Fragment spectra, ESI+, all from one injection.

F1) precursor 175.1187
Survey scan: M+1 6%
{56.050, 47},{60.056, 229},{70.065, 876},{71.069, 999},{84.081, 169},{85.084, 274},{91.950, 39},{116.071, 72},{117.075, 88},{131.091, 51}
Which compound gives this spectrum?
Composition C6H15N4O2+; not identified further. Confidence 1.00. Eluted at 981 s. CE 53.
Peak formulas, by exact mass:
m/z 116.071 C5H10NO2+ (loss of CH5N3)
m/z 84.081 C5H10N+ (loss of CH5N3O2)
m/z 70.065 C4H8N+
m/z 56.050 C3H6N+

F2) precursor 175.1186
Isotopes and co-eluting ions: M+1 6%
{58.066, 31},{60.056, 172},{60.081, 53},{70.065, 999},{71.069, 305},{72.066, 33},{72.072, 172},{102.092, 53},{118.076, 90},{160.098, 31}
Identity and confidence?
Tentatively Arginine, NC(N)=NCCCC(N)C(=O)O (C6H14N4O2, [M+H]+). Class: Carboxylic acids and derivatives. Confidence 0.55. Eluted at 987 s. CE 53.
Peak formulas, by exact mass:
m/z 102.092 C5H12NO+ (loss of CH3N3O)
m/z 70.065 C4H8N+
m/z 60.081 C3H10N+
Ranked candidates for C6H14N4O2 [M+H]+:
Arginine, NC(N)=NCCCC(N)C(=O)O 0.55
something else 0.45

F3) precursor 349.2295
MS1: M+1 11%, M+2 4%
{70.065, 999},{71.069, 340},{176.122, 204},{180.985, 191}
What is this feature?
Likely Arginine, NC(N)=NCCCC(N)C(=O)O (C6H14N4O2, [2M+H]+). Class: Carboxylic acids and derivatives. Another ion of the same compound would help confirm this. Confidence 0.86. Eluted at 990 s. CE 53.
Peak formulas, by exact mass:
m/z 70.065 C4H8N+

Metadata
Species: Rattus norvegicus
Instrument: Thermo Q Exactive Orbitrap
Material: serum
Dose: 15 mg/kg/day
Treatment: fluoxetine
Time: 3 weeks treatment
Health: control (group housed)
Sample: group: Control
Study: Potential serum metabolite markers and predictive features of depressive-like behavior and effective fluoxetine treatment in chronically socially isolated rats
